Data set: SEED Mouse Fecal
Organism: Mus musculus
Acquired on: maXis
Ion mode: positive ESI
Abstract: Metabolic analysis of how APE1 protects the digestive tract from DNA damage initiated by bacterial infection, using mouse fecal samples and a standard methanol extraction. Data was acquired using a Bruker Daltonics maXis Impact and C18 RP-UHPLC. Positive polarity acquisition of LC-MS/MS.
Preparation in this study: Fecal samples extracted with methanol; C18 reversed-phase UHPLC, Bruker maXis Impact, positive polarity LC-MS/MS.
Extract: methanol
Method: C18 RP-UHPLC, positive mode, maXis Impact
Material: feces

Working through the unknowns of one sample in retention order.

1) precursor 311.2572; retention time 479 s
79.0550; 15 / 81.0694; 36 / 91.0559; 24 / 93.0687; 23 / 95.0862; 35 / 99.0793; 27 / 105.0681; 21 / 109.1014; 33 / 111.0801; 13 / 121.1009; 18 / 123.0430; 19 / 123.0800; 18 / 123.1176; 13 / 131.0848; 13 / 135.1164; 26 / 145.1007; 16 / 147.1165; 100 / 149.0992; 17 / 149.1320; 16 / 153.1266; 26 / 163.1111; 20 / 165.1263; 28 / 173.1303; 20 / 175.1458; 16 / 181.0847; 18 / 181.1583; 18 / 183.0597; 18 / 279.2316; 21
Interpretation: Tentatively the lipid FA 18:2;O methyl ester (C19H34O3, [M+H]+). (p = 0.54).
Peak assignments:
- 79.0550 C6H7+
- 81.0694 C6H9+
- 93.0687 C7H9+
- 95.0862 C7H11+
- 99.0793 C6H11O+
- 109.1014 C8H13+
- 111.0801 C7H11O+
- 121.1009 C9H13+
- 123.0430 C7H7O2+
- 123.0800 C8H11O+
- 123.1176 C9H15+
- 131.0848 C10H11+
- 135.1164 C10H15+
- 145.1007 C11H13+
- 147.1165 C11H15+
- 149.1320 C11H17+
- 153.1266 C10H17O+
- 163.1111 C11H15O+
- 181.1583 C12H21O+
- 279.2316 C18H31O2+ loss of CH4O

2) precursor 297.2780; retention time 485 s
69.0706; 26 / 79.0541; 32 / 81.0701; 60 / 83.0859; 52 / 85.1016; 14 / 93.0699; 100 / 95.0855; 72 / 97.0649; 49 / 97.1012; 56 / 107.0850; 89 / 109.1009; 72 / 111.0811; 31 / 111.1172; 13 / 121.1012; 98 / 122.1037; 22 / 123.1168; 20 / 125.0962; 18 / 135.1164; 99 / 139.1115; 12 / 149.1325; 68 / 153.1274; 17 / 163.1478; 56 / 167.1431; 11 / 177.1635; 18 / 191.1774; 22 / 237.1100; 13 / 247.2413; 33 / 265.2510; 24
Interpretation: C19H37O2+; most likely C19H36O2 as [M+H]+. No structure assigned. Class: Fatty Acyls. (p = 0.83).
Peak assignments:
- 69.0706 C5H9+
- 79.0541 C6H7+
- 81.0701 C6H9+
- 83.0859 C6H11+
- 85.1016 C6H13+
- 93.0699 C7H9+
- 95.0855 C7H11+
- 97.0649 C6H9O+
- 97.1012 C7H13+
- 107.0850 C8H11+
- 109.1009 C8H13+
- 111.0811 C7H11O+
- 111.1172 C8H15+
- 121.1012 C9H13+
- 123.1168 C9H15+
- 125.0962 C8H13O+
- 135.1164 C10H15+
- 139.1115 C9H15O+
- 149.1325 C11H17+
- 153.1274 C10H17O+
- 163.1478 C12H19+
- 167.1431 C11H19O+
- 247.2413 C18H31+ loss of CH6O2
- 265.2510 C18H33O+ loss of CH4O

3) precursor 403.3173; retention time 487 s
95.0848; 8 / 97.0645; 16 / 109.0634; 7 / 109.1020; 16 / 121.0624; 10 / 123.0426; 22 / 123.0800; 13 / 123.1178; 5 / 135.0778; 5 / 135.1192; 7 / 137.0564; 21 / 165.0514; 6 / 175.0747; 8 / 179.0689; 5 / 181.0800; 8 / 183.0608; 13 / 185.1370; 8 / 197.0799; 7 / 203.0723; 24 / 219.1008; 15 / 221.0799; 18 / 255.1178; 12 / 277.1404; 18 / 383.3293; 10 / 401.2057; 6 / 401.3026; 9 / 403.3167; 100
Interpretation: Fragments with one fitting formula: 123.1178 C9H15+, 109.1020 C8H13+.

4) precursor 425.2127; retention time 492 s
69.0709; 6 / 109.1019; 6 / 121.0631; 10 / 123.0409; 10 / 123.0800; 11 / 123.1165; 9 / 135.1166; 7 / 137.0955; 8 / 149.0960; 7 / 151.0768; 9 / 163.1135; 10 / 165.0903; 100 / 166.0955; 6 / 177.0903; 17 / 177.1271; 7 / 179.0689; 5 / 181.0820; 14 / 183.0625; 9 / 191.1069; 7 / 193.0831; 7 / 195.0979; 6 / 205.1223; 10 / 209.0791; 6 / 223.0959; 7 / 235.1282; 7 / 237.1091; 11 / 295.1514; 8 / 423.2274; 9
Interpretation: Fragments with one fitting formula: 151.0768 C9H11O2+, 109.1019 C8H13+, 69.0709 C5H9+. Ranked ion formulas (unconfirmed): C17H33N2O10+ 0.27.

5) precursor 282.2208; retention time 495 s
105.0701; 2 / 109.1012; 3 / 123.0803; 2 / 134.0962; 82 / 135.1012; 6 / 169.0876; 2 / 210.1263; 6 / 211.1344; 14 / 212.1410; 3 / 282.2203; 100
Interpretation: [M+H]+ of C20H27N; best candidate, uncertain: N-phenyl-4-(2,4,4-trimethylpentan-2-yl)aniline, CC(C)(C)CC(C)(C)c1ccc(Nc2ccccc2)cc1. (p = 0.57).
Peak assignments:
- 109.1012 C8H13+
- 134.0962 C9H12N+
- 210.1263 C15H16N+ loss of C5H12
- 282.2203 C20H28N+ precursor
Structure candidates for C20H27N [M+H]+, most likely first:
- N-phenyl-4-(2,4,4-trimethylpentan-2-yl)aniline, CC(C)(C)CC(C)(C)c1ccc(Nc2ccccc2)cc1 (0.57)
- DBDPA, CC(C)(C)c1ccc(Nc2ccc(C(C)(C)C)cc2)cc1 (0.10)
- 4-(2-methylheptan-2-yl)-N-phenylaniline, CCCCCC(C)(C)c1ccc(Nc2ccccc2)cc1 (0.06)
- none of these (0.27)

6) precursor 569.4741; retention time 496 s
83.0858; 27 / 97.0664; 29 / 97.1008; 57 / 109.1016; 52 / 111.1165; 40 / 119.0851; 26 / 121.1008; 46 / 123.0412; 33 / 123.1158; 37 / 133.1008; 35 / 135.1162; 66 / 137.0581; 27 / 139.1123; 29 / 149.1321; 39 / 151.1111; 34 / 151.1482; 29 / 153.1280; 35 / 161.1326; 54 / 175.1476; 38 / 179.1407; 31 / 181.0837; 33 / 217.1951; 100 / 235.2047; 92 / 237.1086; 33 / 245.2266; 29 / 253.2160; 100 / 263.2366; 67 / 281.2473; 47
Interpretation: Tentative composition C34H65O6+. This ion alone may not settle the call. (p = 0.61).
Peak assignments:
- 83.0858 C6H11+
- 97.1008 C7H13+
- 109.1016 C8H13+
- 111.1165 C8H15+
- 119.0851 C9H11+
- 121.1008 C9H13+
- 123.1158 C9H15+
- 133.1008 C10H13+
- 135.1162 C10H15+
- 139.1123 C9H15O+
- 149.1321 C11H17+
- 151.1111 C10H15O+
- 151.1482 C11H19+
- 153.1280 C10H17O+
- 161.1326 C12H17+
- 175.1476 C13H19+
- 217.1951 C16H25+
- 235.2047 C16H27O+
- 245.2266 C18H29+
- 253.2160 C16H29O2+
- 263.2366 C18H31O+
- 281.2473 C18H33O2+

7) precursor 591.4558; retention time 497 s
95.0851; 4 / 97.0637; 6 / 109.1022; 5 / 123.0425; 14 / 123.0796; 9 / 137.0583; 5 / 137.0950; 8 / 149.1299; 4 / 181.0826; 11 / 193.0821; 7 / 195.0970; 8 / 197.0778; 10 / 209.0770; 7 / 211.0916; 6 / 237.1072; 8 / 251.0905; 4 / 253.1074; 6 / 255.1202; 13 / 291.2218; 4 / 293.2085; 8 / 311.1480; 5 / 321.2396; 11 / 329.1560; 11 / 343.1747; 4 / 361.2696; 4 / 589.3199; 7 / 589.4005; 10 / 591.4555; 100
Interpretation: Tentative composition C34H64NaO6+. This scan alone may not settle the call. (p = 0.74).
Peak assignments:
- 95.0851 C7H11+
- 109.1022 C8H13+
- 123.0425 C5H8NaO2+
- 137.0583 C6H10NaO2+
- 181.0826 C8H14NaO3+
- 197.0778 C8H14NaO4+
- 255.1202 C11H20NaO5+
- 293.2085 C16H30NaO3+
- 321.2396 C18H34NaO3+
- 361.2696 C21H38NaO3+
- 591.4555 C34H64NaO6+ precursor
Structure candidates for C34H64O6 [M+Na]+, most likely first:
- 4,7-di(nonanoyloxy)heptyl nonanoate, CCCCCCCCC(=O)OCCCC(CCCOC(=O)CCCCCCCC)OC(=O)CCCCCCCC (0.10)
- none of these (0.90)

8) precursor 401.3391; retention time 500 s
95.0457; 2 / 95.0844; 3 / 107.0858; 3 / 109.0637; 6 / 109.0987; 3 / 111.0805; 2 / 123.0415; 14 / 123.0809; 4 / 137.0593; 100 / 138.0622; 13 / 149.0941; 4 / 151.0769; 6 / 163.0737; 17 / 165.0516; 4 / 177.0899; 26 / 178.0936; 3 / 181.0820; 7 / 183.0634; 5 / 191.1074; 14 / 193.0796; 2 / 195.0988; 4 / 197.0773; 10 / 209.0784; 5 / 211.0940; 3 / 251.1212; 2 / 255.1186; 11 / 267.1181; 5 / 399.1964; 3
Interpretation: Tentative composition C27H45O2+. This scan alone may not settle the call. (p = 0.77).
Peak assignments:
- 109.0637 C7H9O+
- 123.0809 C8H11O+
- 137.0593 C8H9O2+
- 151.0769 C9H11O2+
- 177.0899 C11H13O2+
- 191.1074 C12H15O2+

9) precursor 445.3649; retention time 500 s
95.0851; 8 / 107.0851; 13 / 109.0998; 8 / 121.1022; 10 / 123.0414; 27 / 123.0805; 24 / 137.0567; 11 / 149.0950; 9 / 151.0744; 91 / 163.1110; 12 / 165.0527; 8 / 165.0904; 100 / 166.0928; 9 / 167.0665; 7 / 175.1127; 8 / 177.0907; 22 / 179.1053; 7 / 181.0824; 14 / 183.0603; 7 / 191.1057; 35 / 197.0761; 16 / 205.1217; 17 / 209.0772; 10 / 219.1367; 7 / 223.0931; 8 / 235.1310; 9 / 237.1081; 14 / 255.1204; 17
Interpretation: Tentative composition C29H49O3+. This scan alone may not settle the call. (p = 0.75).
Peak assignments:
- 95.0851 C7H11+
- 107.0851 C8H11+
- 121.1022 C9H13+
- 123.0805 C8H11O+
- 149.0950 C10H13O+
- 151.0744 C9H11O2+
- 163.1110 C11H15O+
- 165.0904 C10H13O2+
- 175.1127 C12H15O+
- 177.0907 C11H13O2+
- 191.1057 C12H15O2+
- 205.1217 C13H17O2+
- 219.1367 C14H19O2+

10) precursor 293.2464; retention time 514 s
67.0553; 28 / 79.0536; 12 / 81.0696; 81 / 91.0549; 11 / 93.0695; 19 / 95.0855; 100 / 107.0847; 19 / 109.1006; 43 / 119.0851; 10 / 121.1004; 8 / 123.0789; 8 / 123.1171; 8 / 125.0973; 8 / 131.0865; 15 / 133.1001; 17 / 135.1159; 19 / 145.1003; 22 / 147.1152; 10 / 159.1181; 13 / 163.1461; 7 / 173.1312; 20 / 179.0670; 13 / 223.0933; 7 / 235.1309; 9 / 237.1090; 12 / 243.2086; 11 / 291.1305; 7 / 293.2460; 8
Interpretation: Tentatively the lipid FA 18:3 methyl ester (C19H32O2, [M+H]+). (p = 0.81).
Peak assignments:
- 67.0553 C5H7+
- 79.0536 C6H7+
- 81.0696 C6H9+
- 91.0549 C7H7+
- 93.0695 C7H9+
- 95.0855 C7H11+
- 107.0847 C8H11+
- 109.1006 C8H13+
- 119.0851 C9H11+
- 121.1004 C9H13+
- 123.1171 C9H15+
- 125.0973 C8H13O+
- 131.0865 C10H11+
- 133.1001 C10H13+
- 135.1159 C10H15+
- 145.1003 C11H13+
- 159.1181 C12H15+
- 293.2460 C19H33O2+ precursor

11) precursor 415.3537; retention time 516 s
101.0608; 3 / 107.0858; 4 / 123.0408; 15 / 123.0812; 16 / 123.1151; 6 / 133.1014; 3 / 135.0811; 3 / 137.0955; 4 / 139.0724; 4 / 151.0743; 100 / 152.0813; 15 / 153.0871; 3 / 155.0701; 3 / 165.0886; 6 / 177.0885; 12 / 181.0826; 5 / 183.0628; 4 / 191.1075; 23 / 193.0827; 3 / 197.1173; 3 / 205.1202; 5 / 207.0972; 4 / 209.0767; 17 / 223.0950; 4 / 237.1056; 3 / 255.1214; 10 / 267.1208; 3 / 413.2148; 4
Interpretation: Ranked ion formulas (unconfirmed): C23H47N2O4+ 0.37; C28H47O2+ 0.14.

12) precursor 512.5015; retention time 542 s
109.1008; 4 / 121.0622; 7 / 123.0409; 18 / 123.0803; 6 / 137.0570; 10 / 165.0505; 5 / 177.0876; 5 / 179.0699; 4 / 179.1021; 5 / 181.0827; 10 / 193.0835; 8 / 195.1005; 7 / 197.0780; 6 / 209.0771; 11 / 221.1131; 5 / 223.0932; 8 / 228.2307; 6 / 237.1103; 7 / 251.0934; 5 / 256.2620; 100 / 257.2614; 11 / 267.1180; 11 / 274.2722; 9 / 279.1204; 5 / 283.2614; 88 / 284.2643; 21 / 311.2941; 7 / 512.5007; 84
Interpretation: Tentative composition C32H66NO3+. This scan alone may not settle the call. (p = 0.76).
Peak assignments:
- 109.1008 C8H13+
- 123.0803 C8H11O+
- 228.2307 C14H30NO+
- 256.2620 C16H34NO+
- 274.2722 C16H36NO2+
- 283.2614 C18H35O2+
- 311.2941 C20H39O2+
- 512.5007 C32H66NO3+ precursor

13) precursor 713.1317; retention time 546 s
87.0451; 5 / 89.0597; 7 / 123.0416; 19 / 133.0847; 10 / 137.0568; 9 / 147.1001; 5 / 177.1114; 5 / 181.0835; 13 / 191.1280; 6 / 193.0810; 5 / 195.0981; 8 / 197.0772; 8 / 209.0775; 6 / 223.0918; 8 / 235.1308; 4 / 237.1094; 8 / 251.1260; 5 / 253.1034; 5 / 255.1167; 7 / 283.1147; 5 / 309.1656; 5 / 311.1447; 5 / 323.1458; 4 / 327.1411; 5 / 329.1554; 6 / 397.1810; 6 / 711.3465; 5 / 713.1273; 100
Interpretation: Fragments with one fitting formula: 89.0597 C4H9O2+, 87.0451 C4H7O2+.

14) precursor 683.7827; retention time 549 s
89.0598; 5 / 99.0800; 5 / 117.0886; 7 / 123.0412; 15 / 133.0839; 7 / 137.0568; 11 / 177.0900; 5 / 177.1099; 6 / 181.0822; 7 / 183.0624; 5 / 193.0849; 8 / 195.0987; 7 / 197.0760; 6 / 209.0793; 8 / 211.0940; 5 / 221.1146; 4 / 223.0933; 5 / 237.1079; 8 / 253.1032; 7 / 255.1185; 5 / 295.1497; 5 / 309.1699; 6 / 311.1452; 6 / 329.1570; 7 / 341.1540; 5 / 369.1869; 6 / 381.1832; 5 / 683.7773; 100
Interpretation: Fragments with one fitting formula: 89.0598 C4H9O2+.

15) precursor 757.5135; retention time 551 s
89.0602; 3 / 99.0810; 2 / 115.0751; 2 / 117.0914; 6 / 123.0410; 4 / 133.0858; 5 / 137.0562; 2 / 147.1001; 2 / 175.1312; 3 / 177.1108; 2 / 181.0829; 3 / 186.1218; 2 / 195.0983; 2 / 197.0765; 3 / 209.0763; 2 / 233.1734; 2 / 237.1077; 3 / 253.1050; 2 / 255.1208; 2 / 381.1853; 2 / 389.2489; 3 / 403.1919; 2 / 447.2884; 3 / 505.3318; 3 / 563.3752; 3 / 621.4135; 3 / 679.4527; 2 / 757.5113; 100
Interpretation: Fragments with one fitting formula: 89.0602 C4H9O2+.
